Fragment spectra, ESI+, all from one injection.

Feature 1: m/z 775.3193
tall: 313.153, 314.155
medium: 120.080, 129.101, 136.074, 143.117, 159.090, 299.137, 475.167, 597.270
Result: Tentative composition C40H47N4O12+. This scan alone may not settle the call. RT = 7.5 min.
Peak assignments: 313.153 C18H21N2O3+; 299.137 C17H19N2O3+; 159.090 C10H11N2+; 143.117 C7H15N2O+; 136.074 C8H10NO+

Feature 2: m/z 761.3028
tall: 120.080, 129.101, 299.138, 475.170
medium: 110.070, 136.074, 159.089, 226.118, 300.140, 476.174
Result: Tentative composition C39H45N4O12+. RT = 7.6 min.
Candidates for C39H44N4O12 [M+H]+, with the chance of each: Bilirubin glucuronide, C=CC1=C(C)C(=Cc2[nH]c(Cc3[nH]c(C=C4NC(=O)C(C)=C4C=C)c(C)c3CCC(=O)O)c(CCC(=O)OC3OC(C(=O)O)C(O)C(O)C3O)c2C)NC1=O: 0.30; mono(glucosyluronic acid)bilirubin, C=CC1=C(C)C(=Cc2[nH]c(Cc3[nH]c(C=C4NC(=O)C(C)=C4C=C)c(C)c3CCC(=O)OC3OC(C(=O)O)C(O)C(O)C3O)c(CCC(=O)O)c2C)NC1=O: 0.05; other: 0.65
Peak assignments: 226.118 C10H16N3O3+; 136.074 C8H10NO+; 110.070 C5H8N3+

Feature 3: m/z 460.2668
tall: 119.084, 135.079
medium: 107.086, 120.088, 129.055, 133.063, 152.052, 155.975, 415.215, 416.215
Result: Ion formula C26H38NO6+; adduct and structure open. This scan alone may not settle the call. RT = 7.8 min.
Peak assignments: 135.079 C9H11O+; 133.063 C9H9O+; 129.055 C6H9O3+; 119.084 C9H11+; 107.086 C8H11+

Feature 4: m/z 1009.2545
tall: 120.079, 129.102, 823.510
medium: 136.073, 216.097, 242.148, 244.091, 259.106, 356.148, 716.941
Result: Unassigned. RT = 7.9 min

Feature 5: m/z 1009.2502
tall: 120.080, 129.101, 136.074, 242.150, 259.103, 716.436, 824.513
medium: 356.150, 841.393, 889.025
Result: Not annotated. RT = 8.0 min

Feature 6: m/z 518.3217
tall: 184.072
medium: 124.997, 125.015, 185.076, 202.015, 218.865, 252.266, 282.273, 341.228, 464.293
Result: Tentative composition C26H49NO7P+. RT = 8.0 min.
Peak assignments: 464.293 C26H43NO4P+ (loss of 3 H2O); 252.266 C17H34N+; 184.072 C5H15NO4P+

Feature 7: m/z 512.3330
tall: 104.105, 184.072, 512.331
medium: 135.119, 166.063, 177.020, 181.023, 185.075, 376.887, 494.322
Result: Likely formula C24H50NO8P ([M+H]+, ion C24H51NO8P+). Class: Glycerophospholipids. RT = 8.1 min.
Peak assignments: 512.331 C24H51NO8P+ precursor; 494.322 C24H49NO7P+ (loss of H2O); 184.072 C5H15NO4P+; 104.105 C5H14NO+

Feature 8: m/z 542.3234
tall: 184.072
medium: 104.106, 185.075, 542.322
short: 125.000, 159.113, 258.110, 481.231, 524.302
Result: Likely the lipid LPC 20:5 (C28H48NO7P, [M+H]+). RT = 8.2 min.
Peak assignments: 542.322 C28H49NO7P+ precursor; 184.072 C5H15NO4P+; 125.000 C2H6O4P+; 104.106 C5H14NO+

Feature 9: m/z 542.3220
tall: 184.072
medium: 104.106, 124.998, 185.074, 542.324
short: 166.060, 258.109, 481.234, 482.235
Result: Likely the lipid LPC 20:5 (C28H48NO7P, [M+H]+). RT = 8.2 min.
Peak assignments: 542.324 C28H49NO7P+ precursor; 184.072 C5H15NO4P+; 124.998 C2H6O4P+; 104.106 C5H14NO+

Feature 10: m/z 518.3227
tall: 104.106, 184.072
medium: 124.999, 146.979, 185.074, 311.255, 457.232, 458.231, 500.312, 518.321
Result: Likely formula C26H48NO7P ([M+H]+, ion C26H49NO7P+). Class: Glycerophospholipids. RT = 8.2 min.
Peak assignments: 518.321 C26H49NO7P+ precursor; 500.312 C26H47NO6P+ (loss of H2O); 311.255 C19H35O3+; 184.072 C5H15NO4P+; 124.999 C2H6O4P+; 104.106 C5H14NO+

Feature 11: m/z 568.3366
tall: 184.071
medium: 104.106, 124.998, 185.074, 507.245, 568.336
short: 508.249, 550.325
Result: Likely the lipid LPC 22:6 (C30H50NO7P, [M+H]+). RT = 8.6 min.
Peak assignments: 568.336 C30H51NO7P+ precursor; 550.325 C30H49NO6P+ (loss of H2O); 184.071 C5H15NO4P+; 124.998 C2H6O4P+; 104.106 C5H14NO+

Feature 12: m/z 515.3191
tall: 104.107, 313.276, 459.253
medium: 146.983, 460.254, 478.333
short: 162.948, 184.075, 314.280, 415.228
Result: Precursor loses C4H8 to 459.253. Small ions: 104.107 C5H14NO+. RT = 8.7 min

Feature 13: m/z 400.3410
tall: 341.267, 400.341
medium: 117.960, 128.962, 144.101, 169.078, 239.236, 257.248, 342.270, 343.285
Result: Ion formula C23H46NO4+; adduct and structure open. RT = 9.1 min

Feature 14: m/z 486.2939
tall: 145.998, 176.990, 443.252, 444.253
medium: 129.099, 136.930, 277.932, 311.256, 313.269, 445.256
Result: Tentatively the lipid LPE O-18:2 (C23H46NO6P, [M+Na]+). This scan alone may not settle the call. RT = 9.1 min.
Peak assignments: 443.252 C21H41NaO6P+ (loss of C2H5N); 313.269 C19H37O3+; 176.990 C3H7NaO5P+

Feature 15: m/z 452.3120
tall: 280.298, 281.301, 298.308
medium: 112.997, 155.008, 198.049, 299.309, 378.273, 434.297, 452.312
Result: Tentative composition C22H47NO6P+. RT = 9.2 min.
Peak assignments: 452.312 C22H47NO6P+ precursor; 434.297 C22H45NO5P+ (loss of H2O); 378.273 C19H41NO4P+ (loss of C3H6O2); 298.308 C19H40NO+; 280.298 C19H38N+; 155.008 C3H8O5P+

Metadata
Sample origin: Homo sapiens
MS platform: maXis
Study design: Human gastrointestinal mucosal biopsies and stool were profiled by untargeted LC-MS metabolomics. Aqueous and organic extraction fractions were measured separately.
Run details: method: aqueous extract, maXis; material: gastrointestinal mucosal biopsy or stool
Dataset: Human dataset
